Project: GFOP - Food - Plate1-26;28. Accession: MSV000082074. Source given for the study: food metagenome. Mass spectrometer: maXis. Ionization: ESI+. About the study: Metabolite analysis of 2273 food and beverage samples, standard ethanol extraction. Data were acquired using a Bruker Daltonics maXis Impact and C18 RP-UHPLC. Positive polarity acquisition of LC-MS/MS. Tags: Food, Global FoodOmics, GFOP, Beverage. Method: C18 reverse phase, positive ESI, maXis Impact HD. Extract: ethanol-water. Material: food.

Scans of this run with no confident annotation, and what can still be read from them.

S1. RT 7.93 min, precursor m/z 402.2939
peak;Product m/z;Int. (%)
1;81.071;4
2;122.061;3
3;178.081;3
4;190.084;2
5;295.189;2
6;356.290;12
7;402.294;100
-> Losses from the precursor: CH2O2 to 356.290. By mass alone: 81.071 C6H9+. Ranked ion formulas (unconfirmed): C20H40N3O5+ (100% of fragment height). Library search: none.

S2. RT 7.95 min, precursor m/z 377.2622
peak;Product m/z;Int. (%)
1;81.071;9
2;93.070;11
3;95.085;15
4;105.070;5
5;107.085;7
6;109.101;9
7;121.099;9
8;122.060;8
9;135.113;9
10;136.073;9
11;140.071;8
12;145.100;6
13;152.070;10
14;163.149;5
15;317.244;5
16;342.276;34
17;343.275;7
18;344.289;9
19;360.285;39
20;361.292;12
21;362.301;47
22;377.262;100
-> Losses from the precursor: H2S to 343.275, C2H4O2 to 317.244. By mass alone: 163.149 C12H19+, 81.071 C6H9+. No formula scored well. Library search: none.

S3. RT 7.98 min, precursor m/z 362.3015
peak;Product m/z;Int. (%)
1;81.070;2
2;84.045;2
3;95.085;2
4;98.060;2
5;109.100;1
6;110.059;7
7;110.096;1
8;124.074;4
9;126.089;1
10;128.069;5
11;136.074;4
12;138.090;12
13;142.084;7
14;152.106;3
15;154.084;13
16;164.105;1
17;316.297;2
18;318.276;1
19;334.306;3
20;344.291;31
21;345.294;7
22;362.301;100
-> The ion is C23H40NO2+.

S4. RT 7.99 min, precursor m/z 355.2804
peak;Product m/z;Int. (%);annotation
1;67.056;13;C5H7+
2;79.055;27;C6H7+
3;81.070;63;C6H9+
4;91.054;29;C7H7+
5;93.070;55;C7H9+
6;95.085;100;C7H11+
7;105.069;29;C8H9+
8;107.085;54;C8H11+
9;109.101;59;C8H13+
10;119.085;34;C9H11+
11;121.100;82;C9H13+
12;123.116;21;C9H15+
13;133.100;53;C10H13+
14;135.116;60;C10H15+
15;147.115;43;C11H15+
16;149.131;31;C11H17+
17;161.131;25;
18;163.146;17;
19;175.146;18;
20;177.162;11;
21;259.238;26;
22;277.250;12;
-> Best ion formula, uncertain: C21H39O4+. A better scan would help confirm this. Estimated probability 0.62.

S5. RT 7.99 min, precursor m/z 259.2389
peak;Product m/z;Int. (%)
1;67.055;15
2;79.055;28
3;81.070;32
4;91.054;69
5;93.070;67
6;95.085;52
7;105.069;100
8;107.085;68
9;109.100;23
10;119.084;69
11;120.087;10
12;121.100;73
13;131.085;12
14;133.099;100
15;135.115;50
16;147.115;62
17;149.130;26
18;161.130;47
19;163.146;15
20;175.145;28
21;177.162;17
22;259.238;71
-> By mass alone: 67.055 C5H7+. No formula scored well. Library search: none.

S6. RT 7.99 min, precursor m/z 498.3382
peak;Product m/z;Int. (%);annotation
1;95.083;3;
2;123.079;3;
3;129.110;2;
4;136.060;68;C5H6N5+
5;137.061;5;
6;303.266;2;
7;496.315;2;
8;498.338;100;precursor
-> Best ion formula, uncertain: C28H44N5O3+. Estimated probability 0.60.

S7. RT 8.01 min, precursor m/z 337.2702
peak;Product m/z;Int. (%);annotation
1;67.056;15;C5H7+
2;79.055;27;C6H7+
3;81.070;65;C6H9+
4;91.054;27;C7H7+
5;93.070;48;C7H9+
6;95.086;100;C7H11+
7;97.101;13;C7H13+
8;105.069;32;C8H9+
9;107.085;44;C8H11+
10;109.100;56;C8H13+
11;113.058;21;C6H9O2+
12;119.085;30;C9H11+
13;121.100;67;C9H13+
14;123.116;20;C9H15+
15;131.084;13;C10H11+
16;133.100;48;C10H13+
17;135.115;39;C10H15+
18;145.099;17;
19;147.115;30;C11H15+ (loss of C10H22O3)
20;149.131;27;C11H17+ (loss of C10H20O3)
21;161.132;19;C12H17+ (loss of C9H20O3)
22;321.276;14;
-> Likely formula C21H38O4 ([M+H-H2O]+, ion C21H37O3+). Estimated probability 0.85.

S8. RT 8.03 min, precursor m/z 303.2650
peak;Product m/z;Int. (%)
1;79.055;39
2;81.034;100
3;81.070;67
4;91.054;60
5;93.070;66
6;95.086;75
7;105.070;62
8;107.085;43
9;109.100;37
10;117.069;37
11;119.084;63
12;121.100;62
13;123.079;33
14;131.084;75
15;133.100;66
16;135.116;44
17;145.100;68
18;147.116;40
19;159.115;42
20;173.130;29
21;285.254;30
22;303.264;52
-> Losses from the precursor: H2O to 285.254. Ranked ion formulas (unconfirmed): C21H35O+ (92% of fragment height); C16H35N2O3+ (96% of fragment height). Assuming C21H35O+: fragment formulas: 147.116 C11H15+, 145.100 C11H13+, 135.116 C10H15+, 133.100 C10H13+, 131.084 C10H11+, 123.079 C8H11O+, 121.100 C9H13+, 119.084 C9H11+, 117.069 C9H9+, 109.100 C8H13+, 107.085 C8H11+, 105.070 C8H9+, 95.086 C7H11+, 93.070 C7H9+, 91.054 C7H7+, 81.070 C6H9+, 81.034 C5H5O+, 79.055 C6H7+. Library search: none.

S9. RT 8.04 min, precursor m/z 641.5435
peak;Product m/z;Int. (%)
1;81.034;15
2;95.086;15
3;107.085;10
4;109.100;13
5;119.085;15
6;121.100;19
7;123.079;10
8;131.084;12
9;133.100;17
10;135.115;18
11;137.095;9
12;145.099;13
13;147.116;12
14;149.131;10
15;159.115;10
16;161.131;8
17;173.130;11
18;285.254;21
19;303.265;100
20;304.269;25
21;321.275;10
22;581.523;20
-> Best ion formula, uncertain: C42H73O4+. Another ion of the same compound would help confirm this. Much of the strong signal is not assigned to this ion.

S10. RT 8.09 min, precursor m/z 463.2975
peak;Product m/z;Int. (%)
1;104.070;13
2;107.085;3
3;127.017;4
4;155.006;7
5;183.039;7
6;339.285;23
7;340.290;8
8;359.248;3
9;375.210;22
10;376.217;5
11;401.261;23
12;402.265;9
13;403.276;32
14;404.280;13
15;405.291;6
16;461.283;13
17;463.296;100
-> Losses from the precursor: C2H4O2 to 403.276. By mass alone: 104.070 C4H10NO2+. No formula scored well. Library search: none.

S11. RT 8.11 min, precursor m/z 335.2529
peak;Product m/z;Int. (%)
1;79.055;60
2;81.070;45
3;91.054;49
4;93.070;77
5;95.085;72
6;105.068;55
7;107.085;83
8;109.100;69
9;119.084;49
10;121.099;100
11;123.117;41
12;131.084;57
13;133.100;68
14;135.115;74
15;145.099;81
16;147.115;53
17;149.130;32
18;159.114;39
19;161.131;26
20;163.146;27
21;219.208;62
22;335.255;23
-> By mass alone: 81.070 C6H9+, 79.055 C6H7+. No formula scored well. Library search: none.

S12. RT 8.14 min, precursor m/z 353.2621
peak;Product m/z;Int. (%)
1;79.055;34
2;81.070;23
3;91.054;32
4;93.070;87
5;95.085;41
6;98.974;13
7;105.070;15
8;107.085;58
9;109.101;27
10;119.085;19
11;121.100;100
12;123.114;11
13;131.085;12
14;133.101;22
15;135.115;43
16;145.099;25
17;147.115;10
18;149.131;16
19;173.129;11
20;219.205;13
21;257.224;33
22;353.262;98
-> By mass alone: 79.055 C6H7+. No formula scored well. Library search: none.

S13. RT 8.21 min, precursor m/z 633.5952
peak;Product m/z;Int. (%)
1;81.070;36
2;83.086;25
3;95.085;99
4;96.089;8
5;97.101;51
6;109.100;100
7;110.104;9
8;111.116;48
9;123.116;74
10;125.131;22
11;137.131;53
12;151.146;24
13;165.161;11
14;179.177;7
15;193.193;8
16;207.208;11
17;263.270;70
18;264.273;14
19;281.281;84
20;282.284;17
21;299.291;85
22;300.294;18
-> By mass alone: 125.131 C9H17+, 111.116 C8H15+, 97.101 C7H13+, 83.086 C6H11+, 81.070 C6H9+. No formula scored well. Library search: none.

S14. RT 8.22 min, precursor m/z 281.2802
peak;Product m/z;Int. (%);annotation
1;67.056;9;
2;69.073;5;
3;79.055;8;C6H7+
4;80.060;3;
5;81.071;37;C6H9+
6;82.073;3;
7;83.086;8;C6H11+ (loss of C13H26O)
8;85.064;3;
9;91.054;3;
10;93.070;8;C7H9+ (loss of C12H28O)
11;95.085;100;C7H11+ (loss of C12H26O)
12;96.090;8;
13;97.101;12;C7H13+ (loss of C12H24O)
14;99.079;3;
15;105.069;4;
16;107.085;3;
17;109.101;40;C8H13+ (loss of C11H24O)
18;121.099;5;
19;123.115;12;C9H15+ (loss of C10H22O)
20;131.084;4;
21;145.101;3;
22;281.281;6;precursor
-> Likely formula C19H36O ([M+H]+, ion C19H37O+). Estimated probability 0.72.

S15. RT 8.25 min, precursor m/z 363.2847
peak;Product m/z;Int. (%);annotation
1;93.069;37;C7H9+
2;95.085;57;C7H11+
3;105.070;58;C8H9+
4;107.085;45;C8H11+
5;109.100;42;C8H13+
6;119.085;74;C9H11+
7;121.100;66;C9H13+
8;131.084;71;C10H11+
9;133.099;86;
10;135.115;68;C10H15+
11;145.100;71;C11H13+
12;147.115;91;C11H15+
13;149.130;32;
14;159.115;49;
15;161.131;39;C12H17+
16;173.130;71;
17;175.145;44;
18;187.146;35;
19;189.160;42;
20;203.176;32;
21;245.223;32;
22;285.254;100;
-> The ion is C23H39O3+. Estimated probability 0.98.
